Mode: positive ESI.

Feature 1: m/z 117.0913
<10%: 87.046 [C4H7O2+], 89.067, 95.017, 99.080 [C6H11O+]. >70%: 117.090 [precursor].
Annotation?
Likely formula C6H12O2 ([M+H]+, ion C6H13O2+). A better scan would help confirm this. Elutes at 3.5 min.
Ranked candidates for C6H12O2 [M+H]+: Butyl acetate, CCCCOC(C)=O: 28%; Methyl isovalerate, COC(=O)CC(C)C: 13%; propyl propanoate, CCCOC(=O)CC: 13%; Methyl pentanoate, CCCCC(=O)OC: 9%; none of these: 37%

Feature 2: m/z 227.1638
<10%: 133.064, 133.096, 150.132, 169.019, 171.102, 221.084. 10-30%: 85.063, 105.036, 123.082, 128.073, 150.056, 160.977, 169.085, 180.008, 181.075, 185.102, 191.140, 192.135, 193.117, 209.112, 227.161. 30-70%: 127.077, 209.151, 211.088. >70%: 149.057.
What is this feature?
Composition C13H23O3+; not identified further. A better scan would help confirm this. Much of the strong signal is not assigned to this ion. Elutes at 3.4 min.

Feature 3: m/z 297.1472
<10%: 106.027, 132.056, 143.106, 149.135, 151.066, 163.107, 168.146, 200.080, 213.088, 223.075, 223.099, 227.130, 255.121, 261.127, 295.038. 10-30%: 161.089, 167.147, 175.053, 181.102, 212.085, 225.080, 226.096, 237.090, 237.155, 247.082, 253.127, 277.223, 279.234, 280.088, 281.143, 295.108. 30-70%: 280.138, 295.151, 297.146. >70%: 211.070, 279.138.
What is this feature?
Ion formula probably C19H21O3+. Much of the strong signal is not assigned to this ion. Elutes at 3.4 min.

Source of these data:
Species: Homo sapiens
Instrument: maXis
Extract: 80% methanol
Clinical group: deceased
Material: skin swab
Method: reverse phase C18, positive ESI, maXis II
Treatment: decomposition of donor body outdoors
Project: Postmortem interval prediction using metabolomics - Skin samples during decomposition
